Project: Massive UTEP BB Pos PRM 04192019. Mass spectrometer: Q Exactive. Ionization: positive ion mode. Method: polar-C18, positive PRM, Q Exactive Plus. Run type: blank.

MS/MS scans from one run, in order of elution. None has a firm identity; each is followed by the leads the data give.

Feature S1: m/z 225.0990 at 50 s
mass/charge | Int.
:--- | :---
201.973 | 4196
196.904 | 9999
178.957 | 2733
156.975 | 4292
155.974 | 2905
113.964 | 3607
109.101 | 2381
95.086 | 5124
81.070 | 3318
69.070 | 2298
Reads as inorganic or metal-containing ion. A better scan would help confirm this.

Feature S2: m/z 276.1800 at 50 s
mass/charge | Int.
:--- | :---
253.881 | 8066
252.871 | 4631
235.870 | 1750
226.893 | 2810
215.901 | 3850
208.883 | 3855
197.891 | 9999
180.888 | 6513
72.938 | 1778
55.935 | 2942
Reads as inorganic or metal-containing ion.

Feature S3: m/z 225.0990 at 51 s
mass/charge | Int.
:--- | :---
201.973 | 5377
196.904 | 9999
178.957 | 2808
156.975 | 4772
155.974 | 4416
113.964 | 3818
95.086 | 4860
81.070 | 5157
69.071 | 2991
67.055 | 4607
Reads as inorganic or metal-containing ion. A better scan would help confirm this.

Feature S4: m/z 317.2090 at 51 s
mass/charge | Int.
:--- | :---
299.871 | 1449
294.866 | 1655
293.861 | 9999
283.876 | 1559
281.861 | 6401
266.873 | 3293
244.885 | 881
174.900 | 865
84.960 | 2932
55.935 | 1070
Tentative composition C15H29N2O5+. A better scan would help confirm this. Much of the strong signal is not assigned to this ion.

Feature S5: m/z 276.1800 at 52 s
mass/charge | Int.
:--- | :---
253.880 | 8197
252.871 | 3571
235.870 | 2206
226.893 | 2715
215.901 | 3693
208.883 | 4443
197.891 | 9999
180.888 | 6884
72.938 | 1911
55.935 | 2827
Reads as inorganic or metal-containing ion.

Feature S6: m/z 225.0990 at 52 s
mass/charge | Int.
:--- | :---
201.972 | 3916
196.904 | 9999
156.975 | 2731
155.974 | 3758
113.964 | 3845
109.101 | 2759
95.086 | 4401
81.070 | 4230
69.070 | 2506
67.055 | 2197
Not annotated.

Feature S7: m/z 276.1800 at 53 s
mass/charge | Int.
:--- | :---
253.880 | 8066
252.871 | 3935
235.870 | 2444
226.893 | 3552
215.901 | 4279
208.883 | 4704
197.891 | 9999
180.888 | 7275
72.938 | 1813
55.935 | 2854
Reads as inorganic or metal-containing ion.

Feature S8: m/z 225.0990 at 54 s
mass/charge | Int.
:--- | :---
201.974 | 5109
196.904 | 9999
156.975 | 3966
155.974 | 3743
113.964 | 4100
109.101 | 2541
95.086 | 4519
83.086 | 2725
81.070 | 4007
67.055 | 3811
Unassigned.
